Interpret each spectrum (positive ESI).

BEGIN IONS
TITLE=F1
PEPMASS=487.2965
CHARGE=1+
319.1089 19 C17H20O4P+
375.1718 100 C21H28O4P+
431.2340 15 C25H36O4P+ (C4H8 lost)
END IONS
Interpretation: [M+H]+ of C29H43O4P; best candidate, uncertain: CC(C)(C)c1cc2c(c(C(C)(C)C)c1)OP(=O)(O)Oc1c(cc(C(C)(C)C)cc1C(C)(C)C)C2. Likely class: Organic phosphoric acids and derivatives. Estimated probability 0.54. Retention time: 6.4 min.
Structure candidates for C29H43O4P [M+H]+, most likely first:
  CC(C)(C)c1cc2c(c(C(C)(C)C)c1)OP(=O)(O)Oc1c(cc(C(C)(C)C)cc1C(C)(C)C)C2 (0.54)
  CC(C)(C)c1ccc2c(C(C)(C)C)c1Cc1c(C(C)(C)C)ccc(c1C(C)(C)C)OP(=O)(O)O2 (0.04)
  COP1(=O)Oc2c(cc(C(C)(C)C)cc2C(C)(C)C)-c2cc(C(C)(C)C)cc(C(C)(C)C)c2O1 (0.04)
  CC(C)(C)c1cc2c(c(C(C)(C)C)c1)Cc1c(cc(C(C)(C)C)cc1C(C)(C)C)OP(=O)(O)O2 (0.04)
  none of these (0.34)

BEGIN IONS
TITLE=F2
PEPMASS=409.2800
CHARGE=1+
123.0803 4 C8H11O+
128.9530 5
292.2018 100 C16H26N3O2+
335.1808 3
346.2496 6 C20H32N3O2+ (CH5NO2 lost)
349.2057 4
380.0009 3
392.2548 13 C21H34N3O4+ (NH3 lost)
END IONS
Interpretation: Best ion formula, uncertain: C21H37N4O4+. Estimated probability 0.69. Retention time: 6.6 min.
Structure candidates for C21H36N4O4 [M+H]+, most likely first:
  CCCCCCCCCC(=O)NC(Cc1cnc[nH]1)C(=O)NC(C(=O)O)C(C)C (in silico) (0.13)
  none of these (0.87)

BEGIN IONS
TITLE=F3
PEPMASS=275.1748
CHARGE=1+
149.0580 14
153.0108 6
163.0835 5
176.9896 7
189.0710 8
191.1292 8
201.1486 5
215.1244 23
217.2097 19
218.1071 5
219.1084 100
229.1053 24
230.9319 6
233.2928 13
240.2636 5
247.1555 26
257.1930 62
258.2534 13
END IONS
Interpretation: Best ion formula, uncertain: C16H23N2O2+. Some main peaks are unassigned, so the spectrum may be mixed. Retention time: 7.3 min.

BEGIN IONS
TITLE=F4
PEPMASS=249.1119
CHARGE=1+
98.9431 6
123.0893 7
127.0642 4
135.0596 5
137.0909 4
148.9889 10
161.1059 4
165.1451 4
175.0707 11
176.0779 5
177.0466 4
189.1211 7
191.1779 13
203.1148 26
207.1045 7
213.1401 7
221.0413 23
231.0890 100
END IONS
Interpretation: Composition C14H17O4+; not identified further. This scan alone may not settle the call. Some main peaks are unassigned, so the spectrum may be mixed. Retention time: 6.6 min.

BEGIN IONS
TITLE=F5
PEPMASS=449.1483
260.9922 4 C5H11O8P2+
337.0236 29 C11H15O8P2+
393.0863 100 C15H23O8P2+ (C4H8 lost)
449.1485 15 precursor
END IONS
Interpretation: Best ion formula, uncertain: C19H31O8P2+. This scan alone may not settle the call. Estimated probability 0.71. Retention time: 6.5 min.
Structure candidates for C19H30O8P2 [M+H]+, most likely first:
  CC(C)(C)c1ccc(OP2(=O)OCC3(COP(=O)(O)OC3)CO2)c(C(C)(C)C)c1 (0.32)
  none of these (0.68)

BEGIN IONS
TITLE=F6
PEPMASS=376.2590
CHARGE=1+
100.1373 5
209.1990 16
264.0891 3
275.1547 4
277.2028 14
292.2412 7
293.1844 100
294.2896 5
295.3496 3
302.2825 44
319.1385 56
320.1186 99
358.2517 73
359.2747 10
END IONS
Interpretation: Best ion formula, uncertain: C21H34N3O3+. This scan alone may not settle the call. Retention time: 6.9 min.

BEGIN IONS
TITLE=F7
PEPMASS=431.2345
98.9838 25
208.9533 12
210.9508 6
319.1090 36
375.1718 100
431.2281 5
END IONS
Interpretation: Neutral losses: C4H8 to 375.1718. Tentative formulas, best first: C25H36O4P+ (63% of fragment height). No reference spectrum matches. Retention time: 6.7 min.

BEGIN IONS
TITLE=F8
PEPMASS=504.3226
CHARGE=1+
319.1088 6 C17H20O4P+
375.1718 100 C21H28O4P+
431.2340 65 C25H36O4P+ (C4H11N lost)
487.2969 18 C29H44O4P+ (NH3 lost)
END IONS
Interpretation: Best ion formula, uncertain: C29H47NO4P+. Estimated probability 0.59. Retention time: 7.4 min.
Structure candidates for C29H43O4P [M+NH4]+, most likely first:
  CC(C)(C)c1cc2c(c(C(C)(C)C)c1)OP(=O)(O)Oc1c(cc(C(C)(C)C)cc1C(C)(C)C)C2 (0.47)
  none of these (0.53)

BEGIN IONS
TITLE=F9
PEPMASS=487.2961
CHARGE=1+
319.1091 18 C17H20O4P+
375.1720 100 C21H28O4P+
431.2342 13 C25H36O4P+ (C4H8 lost)
END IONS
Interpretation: [M+H]+ of C29H43O4P; best candidate, uncertain: CC(C)(C)c1cc2c(c(C(C)(C)C)c1)OP(=O)(O)Oc1c(cc(C(C)(C)C)cc1C(C)(C)C)C2. Likely class: Organic phosphoric acids and derivatives. Estimated probability 0.54. Retention time: 7.4 min.
Structure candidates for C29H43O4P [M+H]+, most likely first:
  CC(C)(C)c1cc2c(c(C(C)(C)C)c1)OP(=O)(O)Oc1c(cc(C(C)(C)C)cc1C(C)(C)C)C2 (0.54)
  CC(C)(C)c1ccc2c(C(C)(C)C)c1Cc1c(C(C)(C)C)ccc(c1C(C)(C)C)OP(=O)(O)O2 (0.04)
  COP1(=O)Oc2c(cc(C(C)(C)C)cc2C(C)(C)C)-c2cc(C(C)(C)C)cc(C(C)(C)C)c2O1 (0.04)
  CC(C)(C)c1cc2c(c(C(C)(C)C)c1)Cc1c(cc(C(C)(C)C)cc1C(C)(C)C)OP(=O)(O)O2 (0.04)
  none of these (0.34)

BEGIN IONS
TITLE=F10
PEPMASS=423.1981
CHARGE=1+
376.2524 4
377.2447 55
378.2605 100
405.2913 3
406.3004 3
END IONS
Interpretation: Composition C20H32NaO8+; not identified further. Another ion of the same compound would help confirm this. Some main peaks are unassigned, so the spectrum may be mixed. Retention time: 7.1 min.

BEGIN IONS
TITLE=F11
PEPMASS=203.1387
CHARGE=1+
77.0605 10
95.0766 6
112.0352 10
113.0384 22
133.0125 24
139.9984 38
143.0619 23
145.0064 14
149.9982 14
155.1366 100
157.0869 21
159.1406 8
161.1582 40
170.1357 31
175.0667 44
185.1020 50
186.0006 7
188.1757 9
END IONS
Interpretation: Best ion formula, uncertain: C9H19N2O3+. This scan alone may not settle the call. Some main peaks are unassigned, so the spectrum may be mixed. Retention time: 6.2 min.

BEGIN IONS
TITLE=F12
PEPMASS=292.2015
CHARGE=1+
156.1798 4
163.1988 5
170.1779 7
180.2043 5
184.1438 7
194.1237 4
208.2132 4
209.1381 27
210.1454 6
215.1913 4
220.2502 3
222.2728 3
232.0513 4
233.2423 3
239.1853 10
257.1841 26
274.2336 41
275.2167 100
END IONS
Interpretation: Composition C16H26N3O2+; not identified further. This scan alone may not settle the call. Some main peaks are unassigned, so the spectrum may be mixed. Retention time: 7.3 min.

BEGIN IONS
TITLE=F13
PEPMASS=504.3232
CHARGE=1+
319.1095 6 C17H20O4P+
375.1717 100 C21H28O4P+
431.2340 64 C25H36O4P+ (C4H11N lost)
487.2967 19 C29H44O4P+ (NH3 lost)
END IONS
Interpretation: Best ion formula, uncertain: C29H47NO4P+. Estimated probability 0.59. Retention time: 6.3 min.
Structure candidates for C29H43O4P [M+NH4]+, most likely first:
  CC(C)(C)c1cc2c(c(C(C)(C)C)c1)OP(=O)(O)Oc1c(cc(C(C)(C)C)cc1C(C)(C)C)C2 (0.47)
  none of these (0.53)

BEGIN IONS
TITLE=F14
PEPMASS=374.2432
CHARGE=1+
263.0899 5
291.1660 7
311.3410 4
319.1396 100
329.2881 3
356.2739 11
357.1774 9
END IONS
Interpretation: Best ion formula, uncertain: C21H32N3O3+. Another ion of the same compound would help confirm this. Some main peaks are unassigned, so the spectrum may be mixed. Retention time: 6.4 min.

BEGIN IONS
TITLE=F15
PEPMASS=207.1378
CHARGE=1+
121.0646 1 C8H9O+ (C5H10O lost)
123.0803 2 C8H11O+ (C5H8O lost)
133.0648 1 C9H9O+ (C4H10O lost)
133.1013 1 C10H13+ (C3H6O2 lost)
135.0803 3 C9H11O+ (C4H8O lost)
147.0803 1 C10H11O+ (C3H8O lost)
149.0961 7 C10H13O+ (C3H6O lost)
151.0752 7 C9H11O2+ (C4H8 lost)
161.0961 4 C11H13O+ (C2H6O lost)
163.1119 3 C11H15O+ (C2H4O lost)
164.9299 3
165.0909 4 C10H13O2+ (C3H6 lost)
165.1138 2
179.1064 2 C11H15O2+ (C2H4 lost)
189.0909 8
189.1273 3 C13H17O+ (H2O lost)
189.1639 3
207.1378 100 precursor
END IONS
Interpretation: Composition C13H19O2+; not identified further. Estimated probability 1.00. Retention time: 6.4 min.

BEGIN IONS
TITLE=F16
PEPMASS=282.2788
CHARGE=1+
95.0852 7 C7H11+
97.1009 12 C7H13+
100.0754 6 C5H10NO+
109.1009 7 C8H13+
111.1166 9 C8H15+
114.0911 10 C6H12NO+
121.1010 7 C9H13+
123.1166 5 C9H15+
125.0961 5 C8H13O+
128.1069 9 C7H14NO+
135.1168 11 C10H15+
142.1225 6 C8H16NO+
149.1324 10 C11H17+
163.1480 8
177.1638 5
247.2420 34 C18H31+ (H2O + NH3 lost)
265.2523 31 C18H33O+ (NH3 lost)
282.2790 100 precursor
END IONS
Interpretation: Tentatively the lipid FA 18:1 amide (C18H35NO, [M+H]+). Estimated probability 0.61. Retention time: 6.6 min.

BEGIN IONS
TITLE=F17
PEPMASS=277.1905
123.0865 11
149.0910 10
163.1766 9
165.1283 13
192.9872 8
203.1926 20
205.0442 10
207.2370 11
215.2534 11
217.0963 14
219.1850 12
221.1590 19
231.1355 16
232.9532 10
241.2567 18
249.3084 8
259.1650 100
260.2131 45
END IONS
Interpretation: Best ion formula, uncertain: C16H25N2O2+. This scan alone may not settle the call. Some main peaks are unassigned, so the spectrum may be mixed. Retention time: 6.3 min.

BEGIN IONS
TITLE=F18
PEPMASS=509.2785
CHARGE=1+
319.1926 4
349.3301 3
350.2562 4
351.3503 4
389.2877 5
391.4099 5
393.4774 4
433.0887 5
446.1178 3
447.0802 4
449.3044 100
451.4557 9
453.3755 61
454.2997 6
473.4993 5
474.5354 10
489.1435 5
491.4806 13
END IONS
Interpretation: Composition C29H43NaO4P+; not identified further. Another ion of the same compound would help confirm this. Retention time: 6.5 min.

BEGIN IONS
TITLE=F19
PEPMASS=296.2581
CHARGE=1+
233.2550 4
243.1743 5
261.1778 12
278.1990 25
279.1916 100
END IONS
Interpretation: Composition C18H34NO2+; not identified further. This scan alone may not settle the call. Some main peaks are unassigned, so the spectrum may be mixed. Retention time: 6.3 min.

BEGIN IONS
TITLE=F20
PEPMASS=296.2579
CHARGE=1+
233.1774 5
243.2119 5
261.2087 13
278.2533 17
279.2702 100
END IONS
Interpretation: Best ion formula, uncertain: C18H34NO2+. Some main peaks are unassigned, so the spectrum may be mixed. Retention time: 7.3 min.

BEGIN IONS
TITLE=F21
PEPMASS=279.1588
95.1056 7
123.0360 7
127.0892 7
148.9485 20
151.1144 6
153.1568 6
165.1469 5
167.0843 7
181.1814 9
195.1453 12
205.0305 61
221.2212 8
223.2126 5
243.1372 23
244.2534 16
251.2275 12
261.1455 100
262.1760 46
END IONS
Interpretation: C16H23O4+; most likely C16H22O4 as [M+H]+. No structure assigned. Some main peaks are unassigned, so the spectrum may be mixed. Retention time: 6.9 min.

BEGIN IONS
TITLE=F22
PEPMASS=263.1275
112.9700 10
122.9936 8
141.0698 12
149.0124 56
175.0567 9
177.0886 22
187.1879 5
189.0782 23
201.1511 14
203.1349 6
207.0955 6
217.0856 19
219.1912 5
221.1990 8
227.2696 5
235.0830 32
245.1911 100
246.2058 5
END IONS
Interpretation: Composition C15H19O4+; not identified further. This scan alone may not settle the call. Some main peaks are unassigned, so the spectrum may be mixed. Retention time: 6.9 min.

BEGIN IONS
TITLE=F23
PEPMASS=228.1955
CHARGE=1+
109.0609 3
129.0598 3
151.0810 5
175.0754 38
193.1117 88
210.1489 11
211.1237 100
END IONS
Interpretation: Best ion formula, uncertain: C13H26NO2+. This scan alone may not settle the call. Some main peaks are unassigned, so the spectrum may be mixed. Retention time: 6.4 min.

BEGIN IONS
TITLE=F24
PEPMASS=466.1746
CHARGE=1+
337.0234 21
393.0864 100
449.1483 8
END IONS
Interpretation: No confident formula. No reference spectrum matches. Retention time: 6.5 min.

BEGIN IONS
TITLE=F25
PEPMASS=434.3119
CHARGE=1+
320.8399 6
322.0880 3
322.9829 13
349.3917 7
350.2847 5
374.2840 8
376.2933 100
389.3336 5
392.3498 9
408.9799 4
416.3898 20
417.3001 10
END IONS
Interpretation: Best ion formula, uncertain: C23H40N5O3+. This scan alone may not settle the call. Retention time: 7.1 min.

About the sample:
Species: Homo sapiens
Acquired on: LTQ Orbitrap Velos
Sample metadata: treatment: MERS-CoV expressing RFP infection; time: 12 hours; material: Calu-3 2B4 cells; method: lipidomics, positive mode
Title: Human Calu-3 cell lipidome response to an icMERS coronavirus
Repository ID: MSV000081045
